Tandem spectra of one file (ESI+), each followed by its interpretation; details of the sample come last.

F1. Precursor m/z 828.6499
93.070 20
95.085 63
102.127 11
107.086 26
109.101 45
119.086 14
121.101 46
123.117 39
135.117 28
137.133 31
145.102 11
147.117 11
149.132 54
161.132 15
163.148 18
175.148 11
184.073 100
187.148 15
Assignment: Ion formula C47H91NO8P+; adduct and structure open. Likely class: Glycerophospholipids. This scan alone may not settle the call. Estimated probability 0.93. RT 18.2 min. CE 30.

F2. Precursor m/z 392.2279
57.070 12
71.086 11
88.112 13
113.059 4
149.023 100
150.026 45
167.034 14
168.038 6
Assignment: Best ion formula, uncertain: C18H34NO8+. This ion alone may not settle the call. Estimated probability 0.66. The spectrum may be mixed. RT 18.1 min. CE 30.

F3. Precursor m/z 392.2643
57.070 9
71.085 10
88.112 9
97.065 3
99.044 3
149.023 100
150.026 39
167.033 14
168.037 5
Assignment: Fragments with one fitting formula: 88.112 C5H14N+, 71.085 C5H11+, 57.070 C4H9+. The spectrum may be mixed. RT 18.2 min. CE 30.

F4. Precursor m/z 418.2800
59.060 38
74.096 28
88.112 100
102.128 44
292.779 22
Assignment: Best ion formula, uncertain: C21H40NO7+. This scan alone may not settle the call. Estimated probability 0.83. The spectrum may be mixed. RT 18.1 min. CE 30.

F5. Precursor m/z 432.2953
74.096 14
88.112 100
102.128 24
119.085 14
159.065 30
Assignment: Best ion formula, uncertain: C22H42NO7+. Estimated probability 0.72. RT 18.2 min. CE 30.
Possible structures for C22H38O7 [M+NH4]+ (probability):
- Ascorbyl palmitate, CCCCCCCCCCCCCCCC(=O)OCC(O)C1OC(=O)C(O)=C1O 0.14
- none of these 0.86

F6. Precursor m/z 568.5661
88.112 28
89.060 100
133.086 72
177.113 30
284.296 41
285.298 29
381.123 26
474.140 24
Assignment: Ion formula C36H74NO3+; adduct and structure open. This scan alone may not settle the call. Estimated probability 0.97. RT 18.2 min. CE 30.

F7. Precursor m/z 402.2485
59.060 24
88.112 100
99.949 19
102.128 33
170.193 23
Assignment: Best ion formula, uncertain: C20H36NO7+. This ion alone may not settle the call. Estimated probability 0.70. The spectrum may be mixed. RT 18.1 min. CE 30.

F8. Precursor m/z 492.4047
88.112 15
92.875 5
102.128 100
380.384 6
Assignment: Peaks explained: 102.128 C6H16N+, 88.112 C5H14N+. Best ion formula, uncertain: C30H54NO4+. Estimated probability 0.79. The spectrum may be mixed. RT 18.1 min. CE 30.

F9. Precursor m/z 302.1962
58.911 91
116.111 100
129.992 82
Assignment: Best ion formula, uncertain: C15H28NO5+. This scan alone may not settle the call. Some main peaks are unassigned, so the spectrum may be mixed. RT 18.1 min. CE 30.

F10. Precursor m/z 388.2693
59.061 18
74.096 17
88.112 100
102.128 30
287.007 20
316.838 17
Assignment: Formula candidates: C20H38NO6+, score 0.39. Fragments with one fitting formula: 102.128 C6H16N+, 88.112 C5H14N+, 74.096 C4H12N+, 59.061 C2H7N2+. RT 18.2 min. CE 30.

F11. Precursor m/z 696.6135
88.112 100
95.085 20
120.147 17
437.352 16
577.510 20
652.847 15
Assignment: Fragments with one fitting formula: 95.085 C7H11+, 88.112 C5H14N+. RT 18.2 min. CE 30.

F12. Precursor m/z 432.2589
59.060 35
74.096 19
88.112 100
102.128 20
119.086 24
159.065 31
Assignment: Fragments with one fitting formula: 159.065 C7H11O4+, 119.086 C9H11+, 102.128 C6H16N+, 88.112 C5H14N+, 59.060 C2H7N2+. The spectrum may be mixed. RT 18.1 min. CE 30.

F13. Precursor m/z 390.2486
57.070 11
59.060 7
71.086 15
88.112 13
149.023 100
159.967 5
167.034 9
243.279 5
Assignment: Fragments with one fitting formula: 88.112 C5H14N+, 71.086 C5H11+, 59.060 C2H7N2+, 57.070 C4H9+. RT 18.2 min. CE 30.

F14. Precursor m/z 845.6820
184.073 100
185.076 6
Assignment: Lipid PC 40:1 (C48H94NO8P, [M+H]+); chains and positions are not fixed. What was isolated is the M+1 isotope of that ion. Estimated probability 0.93. The spectrum may be mixed. RT 18.2 min. CE 30.

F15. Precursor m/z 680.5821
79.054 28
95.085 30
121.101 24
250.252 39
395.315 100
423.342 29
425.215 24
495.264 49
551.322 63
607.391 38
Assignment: Fragments: 395.315 C24H43O4+, 250.252 C17H32N+, 121.101 C9H13+, 95.085 C7H11+, 79.054 C6H7+. Best ion formula, uncertain: C41H78NO6+. Estimated probability 0.71. RT 18.1 min. CE 30.

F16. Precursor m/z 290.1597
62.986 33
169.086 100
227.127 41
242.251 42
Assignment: Fragment formulas: 227.127 C12H19O4+, 169.086 C9H13O3+. Best ion formula, uncertain: C13H24NO6+. Estimated probability 0.54. The spectrum may be mixed. RT 18.2 min. CE 30.
Possible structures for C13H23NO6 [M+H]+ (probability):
- diethyl 2-[(2S)-4-methyl-1-nitropentan-2-yl]propanedioate, CCOC(=O)C(C(=O)OCC)C(CC(C)C)C[N+](=O)[O-] 0.30
- none of these 0.70

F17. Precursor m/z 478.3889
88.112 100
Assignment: Best ion formula, uncertain: C29H52NO4+. Likely class: Steroids and steroid derivatives. Estimated probability 0.83. RT 18.1 min. CE 30.

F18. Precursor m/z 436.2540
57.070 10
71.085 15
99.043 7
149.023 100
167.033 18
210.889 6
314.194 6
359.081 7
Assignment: Fragments with one fitting formula: 71.085 C5H11+, 57.070 C4H9+. The spectrum may be mixed. RT 18.1 min. CE 30.

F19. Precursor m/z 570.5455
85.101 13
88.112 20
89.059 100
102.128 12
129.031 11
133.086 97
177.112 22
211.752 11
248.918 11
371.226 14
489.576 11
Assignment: Best ion formula, uncertain: C35H72NO4+. This ion alone may not settle the call. Estimated probability 0.76. The spectrum may be mixed. RT 18.1 min. CE 30.

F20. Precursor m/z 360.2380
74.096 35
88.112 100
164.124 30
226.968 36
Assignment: Best ion formula, uncertain: C18H34NO6+. This scan alone may not settle the call. Estimated probability 0.87. RT 18.2 min. CE 30.

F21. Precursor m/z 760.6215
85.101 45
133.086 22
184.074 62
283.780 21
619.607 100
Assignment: Ion formula C43H87NO7P+; adduct and structure open. This scan alone may not settle the call. RT 18.2 min. CE 30.

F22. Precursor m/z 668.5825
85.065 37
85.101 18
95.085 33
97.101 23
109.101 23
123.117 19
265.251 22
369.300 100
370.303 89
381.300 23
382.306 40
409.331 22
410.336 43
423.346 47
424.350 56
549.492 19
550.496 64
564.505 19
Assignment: Ion formula C40H78NO6+; adduct and structure open. Likely class: Glycerolipids. This scan alone may not settle the call. Estimated probability 0.93. RT 18.1 min. CE 30.

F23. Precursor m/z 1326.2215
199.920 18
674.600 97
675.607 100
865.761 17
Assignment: Ion formula C82H162N2NaO8+; adduct and structure open. This ion alone may not settle the call. Some main peaks are unassigned, so the spectrum may be mixed. RT 18.1 min. CE 30.

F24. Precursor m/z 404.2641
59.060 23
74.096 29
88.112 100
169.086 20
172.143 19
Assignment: Best ion formula, uncertain: C20H38NO7+. This scan alone may not settle the call. Estimated probability 0.83. RT 18.2 min. CE 30.

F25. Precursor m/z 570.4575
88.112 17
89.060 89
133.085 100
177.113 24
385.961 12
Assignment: Peaks explained: 133.085 C6H13O3+, 89.060 C4H9O2+. Best ion formula, uncertain: C29H64NO9+. Estimated probability 0.56. RT 18.2 min. CE 30.

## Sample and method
Organism or sample type: Caenorhabditis elegans
Instrument: Thermo Orbitrap ID-X Tribrid
This injection: medium: NGM plates with OP50, 51 mM NaCl; genotype: wild type; material: whole worms (day 1 adults); method: positive mode lipidomics, C18; time: day 1 adult; sample source: C.Elegans tissue
Dataset: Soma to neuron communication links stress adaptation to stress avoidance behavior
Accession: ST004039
